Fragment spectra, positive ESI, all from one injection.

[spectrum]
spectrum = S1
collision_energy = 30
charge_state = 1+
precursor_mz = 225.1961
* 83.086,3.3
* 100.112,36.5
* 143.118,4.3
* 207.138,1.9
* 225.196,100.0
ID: Tentatively Dicyclohexylurea, O=C(NC1CCCCC1)NC1CCCCC1 (C13H24N2O, [M+H]+). Estimated probability 0.69. RT 2.2 min.
Possible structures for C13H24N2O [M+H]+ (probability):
- 0.69 Dicyclohexylurea, O=C(NC1CCCCC1)NC1CCCCC1
- 0.31 not listed
Peak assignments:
- 83.086 = C6H11+
- 100.112 = C6H14N+
- 143.118 = C7H15N2O+ (C6H10 lost)
- 225.196 = precursor

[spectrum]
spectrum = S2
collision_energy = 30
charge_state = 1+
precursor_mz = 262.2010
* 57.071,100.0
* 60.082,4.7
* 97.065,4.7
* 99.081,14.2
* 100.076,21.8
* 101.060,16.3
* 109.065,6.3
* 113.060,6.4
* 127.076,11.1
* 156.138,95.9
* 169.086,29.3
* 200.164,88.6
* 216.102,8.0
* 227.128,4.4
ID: C13H28NO4+; most likely C13H27NO4 as [M+H]+. No structure assigned. Estimated probability 0.75. RT 2.2 min.
Possible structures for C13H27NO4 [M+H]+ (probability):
- 0.14 CCCCN(CCCC)C(=O)OCCOCCO (in silico)
- 0.86 not listed
Peak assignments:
- 57.071 = C4H9+
- 60.082 = C3H10N+
- 97.065 = C6H9O+
- 99.081 = C6H11O+
- 100.076 = C5H10NO+
- 101.060 = C5H9O2+
- 109.065 = C7H9O+
- 113.060 = C6H9O2+
- 127.076 = C7H11O2+
- 156.138 = C9H18NO+
- 200.164 = C11H22NO2+ (C2H6O2 lost)

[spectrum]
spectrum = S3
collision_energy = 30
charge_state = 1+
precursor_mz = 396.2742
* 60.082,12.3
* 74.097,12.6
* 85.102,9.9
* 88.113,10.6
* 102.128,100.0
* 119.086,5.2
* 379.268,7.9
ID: Ion formula probably C22H38NO5+. Estimated probability 0.59. RT 2.3 min.
Peak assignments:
- 60.082 = C3H10N+
- 74.097 = C4H12N+
- 85.102 = C6H13+
- 88.113 = C5H14N+
- 102.128 = C6H16N+
- 119.086 = C9H11+

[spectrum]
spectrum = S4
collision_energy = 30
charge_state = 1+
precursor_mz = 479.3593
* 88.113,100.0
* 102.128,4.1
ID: Candidate ion formulas, none certain: C26H47N4O4+ 0.64. Top candidate: [M+H]+ of C26H46N4O4. If C26H47N4O4+: fragments: 102.128 C6H16N+, 88.113 C5H14N+. RT 2.4 min.

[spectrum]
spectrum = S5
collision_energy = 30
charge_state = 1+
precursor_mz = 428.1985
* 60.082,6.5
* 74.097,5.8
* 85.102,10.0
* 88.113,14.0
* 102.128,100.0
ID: Candidate ion formulas, none certain: C24H31NO4P+ 0.78. If C24H31NO4P+: peaks explained: 102.128 C6H16N+, 88.113 C5H14N+, 85.102 C6H13+, 74.097 C4H12N+, 60.082 C3H10N+. RT 2.5 min.

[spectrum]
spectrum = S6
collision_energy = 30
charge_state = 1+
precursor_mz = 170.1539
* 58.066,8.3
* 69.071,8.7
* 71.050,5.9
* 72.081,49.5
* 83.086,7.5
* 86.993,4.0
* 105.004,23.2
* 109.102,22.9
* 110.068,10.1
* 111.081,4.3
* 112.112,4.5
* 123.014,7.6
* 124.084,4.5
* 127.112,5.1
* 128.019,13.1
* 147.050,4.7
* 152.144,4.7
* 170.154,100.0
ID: C10H20NO+; most likely C10H19NO as [M+H]+. No structure assigned. Estimated probability 0.72. RT 2.5 min.
Peak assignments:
- 58.066 = C3H8N+
- 69.071 = C5H9+
- 71.050 = C4H7O+ (C6H13N lost)
- 72.081 = C4H10N+ (C6H10O lost)
- 83.086 = C6H11+ (C4H9NO lost)
- 109.102 = C8H13+ (C2H7NO lost)
- 111.081 = C7H11O+ (C3H9N lost)
- 112.112 = C7H14N+ (C3H6O lost)
- 127.112 = C8H15O+ (C2H5N lost)
- 152.144 = C10H18N+ (H2O lost)
- 170.154 = precursor

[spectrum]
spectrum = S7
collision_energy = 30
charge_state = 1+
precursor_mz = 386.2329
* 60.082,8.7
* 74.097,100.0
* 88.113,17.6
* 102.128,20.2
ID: Candidate ion formulas, none certain: C23H32NO4+ 0.84. If C23H32NO4+: fragments: 102.128 C6H16N+, 88.113 C5H14N+, 74.097 C4H12N+, 60.082 C3H10N+. RT 2.7 min.

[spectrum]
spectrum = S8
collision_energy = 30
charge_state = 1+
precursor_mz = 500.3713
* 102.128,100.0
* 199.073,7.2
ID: Candidate ion formulas, none certain: C24H55NO7P+ 0.08. Low-mass fragments fit 102.128 C6H16N+. RT 2.8 min.

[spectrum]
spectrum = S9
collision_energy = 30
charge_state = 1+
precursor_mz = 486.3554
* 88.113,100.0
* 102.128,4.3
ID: Candidate ion formulas, none certain: C23H53NO7P+ 0.19. Low-mass fragments fit 88.113 C5H14N+. RT 2.9 min.

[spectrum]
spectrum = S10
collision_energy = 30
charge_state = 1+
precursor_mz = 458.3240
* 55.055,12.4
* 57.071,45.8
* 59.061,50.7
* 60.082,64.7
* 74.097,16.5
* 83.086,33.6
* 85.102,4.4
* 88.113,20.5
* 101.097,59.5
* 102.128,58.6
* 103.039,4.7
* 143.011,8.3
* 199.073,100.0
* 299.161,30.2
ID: Low-mass fragments fit 102.128 C6H16N+, 101.097 C6H13O+, 88.113 C5H14N+, 83.086 C6H11+, 74.097 C4H12N+. RT 2.9 min.

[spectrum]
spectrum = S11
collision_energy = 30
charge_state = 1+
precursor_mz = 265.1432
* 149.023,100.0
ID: C15H21O4+; most likely C15H20O4 as [M+H]+. No structure assigned. Estimated probability 0.71. RT 2.9 min.
Possible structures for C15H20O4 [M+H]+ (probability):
- 0.20 2-heptoxycarbonylbenzoic acid, CCCCCCCOC(=O)c1ccccc1C(=O)O
- 0.80 not listed
Peak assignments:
- 149.023 = C8H5O3+

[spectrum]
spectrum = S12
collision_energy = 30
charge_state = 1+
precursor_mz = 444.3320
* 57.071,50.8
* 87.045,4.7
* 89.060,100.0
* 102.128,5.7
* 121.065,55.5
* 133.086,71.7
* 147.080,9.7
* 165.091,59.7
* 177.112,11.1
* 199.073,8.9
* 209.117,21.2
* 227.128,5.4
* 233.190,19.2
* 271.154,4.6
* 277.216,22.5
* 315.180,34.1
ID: Likely CC(C)(C)CC(C)(C)c1ccc(OCCOCCOCCOCCOCCO)cc1 (C24H42O6, [M+NH4]+). Estimated probability 0.76. RT 3.0 min.
Possible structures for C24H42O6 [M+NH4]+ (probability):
- 0.76 CC(C)(C)CC(C)(C)c1ccc(OCCOCCOCCOCCOCCO)cc1
- 0.24 not listed
Peak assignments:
- 57.071 = C4H9+
- 87.045 = C4H7O2+
- 121.065 = C8H9O+
- 147.080 = C10H11O+
- 165.091 = C10H13O2+
- 209.117 = C12H17O3+
- 227.128 = C12H19O4+
- 233.190 = C16H25O+
- 271.154 = C14H23O5+
- 315.180 = C16H27O6+

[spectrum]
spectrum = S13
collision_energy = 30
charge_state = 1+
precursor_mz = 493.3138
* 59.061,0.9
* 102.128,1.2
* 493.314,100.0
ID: Composition C26H46NaO7+; not identified further. Another ion of the same compound would help confirm this. RT 3.0 min.

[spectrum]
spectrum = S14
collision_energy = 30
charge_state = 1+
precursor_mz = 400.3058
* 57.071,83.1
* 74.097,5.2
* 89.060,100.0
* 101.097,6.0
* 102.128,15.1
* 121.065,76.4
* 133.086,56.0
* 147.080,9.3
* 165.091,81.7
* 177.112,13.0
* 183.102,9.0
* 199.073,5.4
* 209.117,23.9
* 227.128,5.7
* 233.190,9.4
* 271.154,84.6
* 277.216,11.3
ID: Likely Triton X-45(n=4), CC(C)(C)CC(C)(C)c1ccc(OCCOCCOCCOCCO)cc1 (C22H38O5, [M+NH4]+). Estimated probability 0.79. RT 3.0 min.
Possible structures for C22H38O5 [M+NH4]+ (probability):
- 0.79 Triton X-45(n=4), CC(C)(C)CC(C)(C)c1ccc(OCCOCCOCCOCCO)cc1
- 0.21 not listed
Peak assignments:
- 57.071 = C4H9+
- 101.097 = C6H13O+
- 121.065 = C8H9O+
- 147.080 = C10H11O+
- 165.091 = C10H13O2+
- 183.102 = C10H15O3+
- 209.117 = C12H17O3+
- 227.128 = C12H19O4+
- 271.154 = C14H23O5+

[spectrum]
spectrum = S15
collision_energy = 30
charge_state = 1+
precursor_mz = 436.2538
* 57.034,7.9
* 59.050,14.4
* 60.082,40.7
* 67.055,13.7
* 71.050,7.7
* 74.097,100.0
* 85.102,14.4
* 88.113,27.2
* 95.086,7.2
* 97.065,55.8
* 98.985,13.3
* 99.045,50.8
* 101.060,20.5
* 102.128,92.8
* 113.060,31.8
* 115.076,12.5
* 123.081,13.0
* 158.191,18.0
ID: Ion formula probably C20H38NO9+. The call may need more than this one scan. Estimated probability 0.66. RT 3.1 min.
Peak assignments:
- 57.034 = C3H5O+
- 59.050 = C3H7O+
- 67.055 = C5H7+
- 71.050 = C4H7O+
- 85.102 = C6H13+
- 95.086 = C7H11+
- 97.065 = C6H9O+
- 99.045 = C5H7O2+
- 101.060 = C5H9O2+
- 113.060 = C6H9O2+
- 115.076 = C6H11O2+
- 123.081 = C8H11O+
- 158.191 = C10H24N+

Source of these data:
Species: Homo sapiens
Instrument: Thermo Q Exactive Orbitrap
Study design: Untargeted lipidomics of MiaPaCa-2 pancreatic cancer cells compared between control and cystine limitation stress adapted (CLSA) cells. The study asks how chronic cystine limitation reprograms lipid metabolism.
Extract: methanol/MTBE/water lipid extraction (upper MTBE phase)
Strain: MiaPaCa-2
Material: pancreatic cancer cells
This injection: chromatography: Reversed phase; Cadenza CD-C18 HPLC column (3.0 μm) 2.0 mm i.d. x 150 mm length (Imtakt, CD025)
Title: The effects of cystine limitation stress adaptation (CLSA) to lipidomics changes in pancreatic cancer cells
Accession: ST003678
